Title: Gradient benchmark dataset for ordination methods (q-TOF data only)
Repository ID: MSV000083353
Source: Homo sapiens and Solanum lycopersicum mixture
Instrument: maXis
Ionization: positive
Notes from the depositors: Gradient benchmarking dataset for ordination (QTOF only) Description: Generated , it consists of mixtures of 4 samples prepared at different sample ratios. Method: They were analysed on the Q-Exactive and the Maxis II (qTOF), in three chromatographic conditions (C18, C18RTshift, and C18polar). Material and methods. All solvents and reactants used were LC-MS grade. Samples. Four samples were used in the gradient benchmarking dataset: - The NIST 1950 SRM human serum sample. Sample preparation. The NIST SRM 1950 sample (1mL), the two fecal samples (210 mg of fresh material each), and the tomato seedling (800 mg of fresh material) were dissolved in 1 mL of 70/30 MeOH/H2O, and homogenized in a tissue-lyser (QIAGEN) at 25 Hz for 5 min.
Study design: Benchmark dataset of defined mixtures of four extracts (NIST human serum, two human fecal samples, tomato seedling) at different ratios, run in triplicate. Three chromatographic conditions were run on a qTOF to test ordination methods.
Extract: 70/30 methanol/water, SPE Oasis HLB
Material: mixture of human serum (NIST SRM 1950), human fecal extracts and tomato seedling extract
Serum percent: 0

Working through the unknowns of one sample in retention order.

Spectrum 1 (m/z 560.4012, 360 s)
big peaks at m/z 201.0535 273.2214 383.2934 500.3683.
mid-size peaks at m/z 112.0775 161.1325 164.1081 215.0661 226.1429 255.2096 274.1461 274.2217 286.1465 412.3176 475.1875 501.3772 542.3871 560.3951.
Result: Mass differences fit H2O to 542.3871. Small ions: 161.1325 C12H17+.

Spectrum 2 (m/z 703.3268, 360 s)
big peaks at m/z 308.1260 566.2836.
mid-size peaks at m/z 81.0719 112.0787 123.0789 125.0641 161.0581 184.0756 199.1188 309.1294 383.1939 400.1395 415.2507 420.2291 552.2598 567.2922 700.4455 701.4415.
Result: Unknown.

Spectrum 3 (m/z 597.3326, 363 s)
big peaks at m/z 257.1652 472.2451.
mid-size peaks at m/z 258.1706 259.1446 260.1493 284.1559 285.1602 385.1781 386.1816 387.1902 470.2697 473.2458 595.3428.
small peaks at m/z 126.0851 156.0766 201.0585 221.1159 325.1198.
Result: Small ions: 156.0766 C6H10N3O2+.

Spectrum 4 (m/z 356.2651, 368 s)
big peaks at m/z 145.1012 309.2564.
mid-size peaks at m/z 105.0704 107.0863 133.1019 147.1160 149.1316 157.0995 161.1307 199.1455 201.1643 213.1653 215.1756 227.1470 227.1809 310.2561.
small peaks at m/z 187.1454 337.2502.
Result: Mass differences fit CH2O2 to 310.2561. Small ions: 149.1316 C11H17+, 147.1160 C11H15+, 145.1012 C11H13+, 105.0704 C8H9+.

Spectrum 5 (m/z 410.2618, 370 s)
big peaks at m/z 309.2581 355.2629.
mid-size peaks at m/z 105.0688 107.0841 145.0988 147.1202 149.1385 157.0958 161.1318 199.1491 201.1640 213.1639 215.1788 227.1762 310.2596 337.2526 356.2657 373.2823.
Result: Small ions: 161.1318 C12H17+.

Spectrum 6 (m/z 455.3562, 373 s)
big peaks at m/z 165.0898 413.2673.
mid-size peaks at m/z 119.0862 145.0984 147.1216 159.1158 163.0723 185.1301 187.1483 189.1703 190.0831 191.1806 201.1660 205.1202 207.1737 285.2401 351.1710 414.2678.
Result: Ion formula probably C30H47O3+. Some main peaks are unassigned, so the spectrum may be mixed.

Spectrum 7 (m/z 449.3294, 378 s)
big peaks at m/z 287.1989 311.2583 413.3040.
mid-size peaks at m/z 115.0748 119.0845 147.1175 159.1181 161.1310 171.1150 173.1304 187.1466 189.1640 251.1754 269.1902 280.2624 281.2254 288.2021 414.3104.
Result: Mass differences fit 2 H2O to 413.3040.

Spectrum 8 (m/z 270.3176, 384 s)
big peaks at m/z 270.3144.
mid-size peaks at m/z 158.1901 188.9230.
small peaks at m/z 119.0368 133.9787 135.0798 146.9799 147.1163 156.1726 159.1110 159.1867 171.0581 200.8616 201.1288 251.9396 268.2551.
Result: Composition C18H40N+; not identified further.

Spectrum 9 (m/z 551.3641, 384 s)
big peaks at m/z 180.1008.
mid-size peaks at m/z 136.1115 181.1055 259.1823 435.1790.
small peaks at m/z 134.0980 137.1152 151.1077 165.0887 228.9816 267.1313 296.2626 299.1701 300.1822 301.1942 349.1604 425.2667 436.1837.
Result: Small ions: 151.1077 C5H15N2O3+, 136.1115 C9H14N+.

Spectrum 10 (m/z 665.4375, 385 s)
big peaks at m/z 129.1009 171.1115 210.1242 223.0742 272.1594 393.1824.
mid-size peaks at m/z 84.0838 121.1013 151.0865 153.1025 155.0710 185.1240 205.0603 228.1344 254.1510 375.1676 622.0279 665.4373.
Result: Small ions: 153.1025 C8H13N2O+, 151.0865 C8H11N2O+, 121.1013 C9H13+.

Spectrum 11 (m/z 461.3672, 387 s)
big peaks at m/z 165.0910 [C10H13O2+] 419.2154.
mid-size peaks at m/z 166.0940 299.2567 [C18H35O3+] 420.2174.
small peaks at m/z 107.0859 [C8H11+] 109.1033 137.0941 149.0943 177.1621 195.0024 255.2119 308.9503 339.2478 401.2044 435.1838 458.3280 459.3425.
Result: Ion formula probably C29H49O4+.
Candidates for C29H48O4 [M+H]+, with the chance of each: 52% 13'-carboxy-alpha-tocopherol, Cc1c(C)c2c(c(C)c1O)CCC(C)(CCCC(C)CCCC(C)CCCC(C)C(=O)O)O2; 48% not listed

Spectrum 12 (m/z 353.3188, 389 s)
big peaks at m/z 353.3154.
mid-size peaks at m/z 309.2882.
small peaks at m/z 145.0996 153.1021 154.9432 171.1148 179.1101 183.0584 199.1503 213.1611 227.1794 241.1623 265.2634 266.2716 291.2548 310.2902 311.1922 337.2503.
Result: Ion formula probably C21H41N2O2+.

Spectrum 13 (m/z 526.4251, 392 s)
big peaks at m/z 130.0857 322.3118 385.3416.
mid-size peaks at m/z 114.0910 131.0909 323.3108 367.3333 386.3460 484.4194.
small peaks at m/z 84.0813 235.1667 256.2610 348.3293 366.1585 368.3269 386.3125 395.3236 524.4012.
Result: Small ions: 114.0910 C6H12NO+, 84.0813 C5H10N+.

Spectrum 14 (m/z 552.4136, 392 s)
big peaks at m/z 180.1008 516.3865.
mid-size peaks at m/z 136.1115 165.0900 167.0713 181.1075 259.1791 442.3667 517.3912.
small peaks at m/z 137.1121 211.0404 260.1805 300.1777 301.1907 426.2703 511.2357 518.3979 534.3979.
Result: Mass differences fit 2 H2O to 516.3865. Small ions: 136.1115 C9H14N+.

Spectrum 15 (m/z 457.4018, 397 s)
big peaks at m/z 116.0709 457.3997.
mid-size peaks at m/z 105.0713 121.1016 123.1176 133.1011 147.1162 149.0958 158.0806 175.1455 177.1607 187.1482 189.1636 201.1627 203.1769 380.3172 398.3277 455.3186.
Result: Small ions: 149.0958 C10H13O+, 147.1162 C11H15+, 133.1011 C10H13+, 121.1016 C9H13+, 116.0709 C5H10NO2+.

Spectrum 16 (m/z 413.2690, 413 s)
big peaks at m/z 413.2672 [precursor].
mid-size peaks at m/z 355.2615.
small peaks at m/z 121.1005 [C9H13+] 133.1013 [C10H13+] 135.1176 147.1181 159.1176 161.1313 [C12H17+] 187.1456 211.1468 [C16H19+] 213.1638 [C16H21+] 227.1747 247.1700 259.1683 [C17H23O2+] 261.1835 [C17H25O2+] 337.2554 356.2704 [C24H36O2+•] 373.2836.
Result: Ion C24H38NaO4+, likely [M+Na]+ of C24H38O4; structure open. Class: Steroids and steroid derivatives.
Candidates for C24H38O4 [M+Na]+, with the chance of each: 28% 3a,7k-chenodeoxy-cholic-acid, CC(CCC(=O)O)C1CCC2C3C(=O)CC4CC(O)CCC4(C)C3CCC12C; 10% Apocholic acid, CC(CCC(=O)O)C1CCC2=C3CCC4CC(O)CCC4(C)C3CC(O)C21C; 7% 12-Ketolithocholic acid, CC(CCC(=O)O)C1CCC2C3CCC4CC(O)CCC4(C)C3CC(=O)C12C; 55% not listed

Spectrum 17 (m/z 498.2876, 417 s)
big peaks at m/z 313.2718 [C19H37O3+].
mid-size peaks at m/z 98.9837 [H4O4P+] 155.0146 173.0217 314.2792 337.2730 [C21H37O3+] 399.1934 [C20H32O6P+ loss of C2H13NO3] 459.3437.
small peaks at m/z 133.0529 135.1163 [C10H15+] 173.1354 179.1050 204.1236 233.1835 267.2119 302.2156 338.3125 498.2829 [precursor].
Result: Ion formula probably C22H45NO9P+. Class: Glycerophospholipids.

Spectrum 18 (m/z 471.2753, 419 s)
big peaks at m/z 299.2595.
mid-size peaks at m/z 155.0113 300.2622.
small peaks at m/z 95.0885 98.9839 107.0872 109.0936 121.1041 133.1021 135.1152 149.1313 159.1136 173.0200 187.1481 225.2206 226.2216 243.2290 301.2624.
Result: Composition C21H44O9P+; not identified further. This scan alone may not settle the call.

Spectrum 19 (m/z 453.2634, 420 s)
big peaks at m/z 313.2743 [C19H37O3+].
mid-size peaks at m/z 155.0110 [C3H8O5P+] 173.0224 282.2798 299.2591.
small peaks at m/z 95.0853 [C7H11+] 98.9855 99.0442 [C5H7O2+] 109.1016 [C8H13+] 123.1134 131.0843 [C10H11+] 135.1196 187.1530 189.1691 201.1637 [C15H21+] 203.1833 205.1225 [C13H17O2+] 314.2752.
Result: Ion formula probably C21H42O8P+.

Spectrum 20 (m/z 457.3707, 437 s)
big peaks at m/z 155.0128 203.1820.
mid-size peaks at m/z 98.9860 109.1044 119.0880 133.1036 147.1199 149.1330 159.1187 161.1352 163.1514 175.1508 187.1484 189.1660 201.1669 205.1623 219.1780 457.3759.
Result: Composition C30H49O3+; not identified further. This scan alone may not settle the call. Some main peaks are unassigned, so the spectrum may be mixed.

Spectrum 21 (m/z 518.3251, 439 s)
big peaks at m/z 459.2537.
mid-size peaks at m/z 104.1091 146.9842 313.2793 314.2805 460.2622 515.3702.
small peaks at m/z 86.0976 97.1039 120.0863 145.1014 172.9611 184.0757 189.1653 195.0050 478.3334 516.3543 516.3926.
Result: Composition C24H50NNaO7P+; not identified further. Another ion of the same compound would help confirm this. Some main peaks are unassigned, so the spectrum may be mixed.

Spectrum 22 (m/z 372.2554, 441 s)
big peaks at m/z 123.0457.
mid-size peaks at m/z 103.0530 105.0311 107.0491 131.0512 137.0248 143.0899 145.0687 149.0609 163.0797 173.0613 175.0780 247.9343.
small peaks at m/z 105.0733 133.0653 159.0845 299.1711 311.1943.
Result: Small ions: 107.0491 C7H7O+.

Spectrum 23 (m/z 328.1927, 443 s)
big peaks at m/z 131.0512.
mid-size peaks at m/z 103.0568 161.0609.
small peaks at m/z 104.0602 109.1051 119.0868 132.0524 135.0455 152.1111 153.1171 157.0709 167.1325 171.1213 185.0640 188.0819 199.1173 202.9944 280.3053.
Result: Composition C20H26NO3+; not identified further. This scan alone may not settle the call. Some main peaks are unassigned, so the spectrum may be mixed.

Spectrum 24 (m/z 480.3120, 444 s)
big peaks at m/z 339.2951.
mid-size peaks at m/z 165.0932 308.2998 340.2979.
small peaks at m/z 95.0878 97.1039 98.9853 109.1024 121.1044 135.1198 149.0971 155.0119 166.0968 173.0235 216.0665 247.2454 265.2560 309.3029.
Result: Composition C23H47NO7P+; not identified further. This scan alone may not settle the call.

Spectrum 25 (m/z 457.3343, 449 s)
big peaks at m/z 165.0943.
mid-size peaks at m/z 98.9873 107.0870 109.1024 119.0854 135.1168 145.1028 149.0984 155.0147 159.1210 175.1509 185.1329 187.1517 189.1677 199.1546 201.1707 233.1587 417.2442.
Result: Composition C29H45O4+; not identified further. Some main peaks are unassigned, so the spectrum may be mixed.
